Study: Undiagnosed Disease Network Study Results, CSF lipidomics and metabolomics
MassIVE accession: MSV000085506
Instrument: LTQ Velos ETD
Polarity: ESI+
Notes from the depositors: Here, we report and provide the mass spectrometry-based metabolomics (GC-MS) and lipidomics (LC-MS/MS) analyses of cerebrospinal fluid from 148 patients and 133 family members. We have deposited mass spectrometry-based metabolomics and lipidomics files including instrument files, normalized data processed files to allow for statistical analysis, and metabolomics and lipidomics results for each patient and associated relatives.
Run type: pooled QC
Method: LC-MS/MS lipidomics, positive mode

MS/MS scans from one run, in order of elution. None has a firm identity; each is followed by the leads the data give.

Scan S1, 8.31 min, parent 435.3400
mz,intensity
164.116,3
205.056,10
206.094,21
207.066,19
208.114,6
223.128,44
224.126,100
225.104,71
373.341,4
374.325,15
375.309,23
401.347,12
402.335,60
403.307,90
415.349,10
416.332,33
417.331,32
Neutral losses: H2O to 417.331. Candidate ion formulas, none certain: C22H47N2O6+ (72% of fragment height). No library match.

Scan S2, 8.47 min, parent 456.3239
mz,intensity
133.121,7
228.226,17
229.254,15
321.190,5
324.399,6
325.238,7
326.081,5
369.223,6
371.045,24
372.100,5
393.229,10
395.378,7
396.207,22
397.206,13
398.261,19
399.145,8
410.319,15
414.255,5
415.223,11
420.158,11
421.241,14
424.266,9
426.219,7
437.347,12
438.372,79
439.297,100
Neutral losses: NH3 to 439.297, CH2O2 to 410.319. Small ions: 133.121 C7H17O2+. Formula: undetermined. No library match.

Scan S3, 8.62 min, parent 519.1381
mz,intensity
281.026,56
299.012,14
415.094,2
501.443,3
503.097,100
Likely siloxane background ion. A better scan would help confirm this. (p = 0.93)

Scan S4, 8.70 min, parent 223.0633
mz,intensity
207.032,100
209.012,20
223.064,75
Likely siloxane background ion. (p = 0.95)

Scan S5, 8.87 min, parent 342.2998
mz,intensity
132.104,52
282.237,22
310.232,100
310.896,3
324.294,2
Tentative composition C20H40NO3+. A better scan would help confirm this. Some main peaks are unassigned, so the spectrum may be mixed.

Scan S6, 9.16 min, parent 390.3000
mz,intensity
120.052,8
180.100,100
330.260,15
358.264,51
Tentative composition C24H40NO3+. A better scan would help confirm this. Some main peaks are unassigned, so the spectrum may be mixed.

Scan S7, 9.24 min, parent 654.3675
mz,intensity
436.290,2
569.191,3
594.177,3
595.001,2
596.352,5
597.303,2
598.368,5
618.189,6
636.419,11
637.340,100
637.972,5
Neutral losses: NH3 to 637.340. Candidate ion formulas, none certain: C40H52ClF3NO+ (54% of fragment height). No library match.

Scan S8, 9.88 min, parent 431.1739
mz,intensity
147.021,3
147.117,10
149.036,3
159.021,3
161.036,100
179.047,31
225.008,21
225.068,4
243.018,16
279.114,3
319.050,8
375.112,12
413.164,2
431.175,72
Neutral losses: C4H8 to 375.112. Tentative composition C20H33O6P2+. (p = 0.52).
Chance of each structure for C20H32O6P2 [M+H]+: 0.18 COP1OCC2(CO1)COP(Oc1ccc(C(C)(C)C)cc1C(C)(C)C)OC2 (in silico) | 0.82 not listed
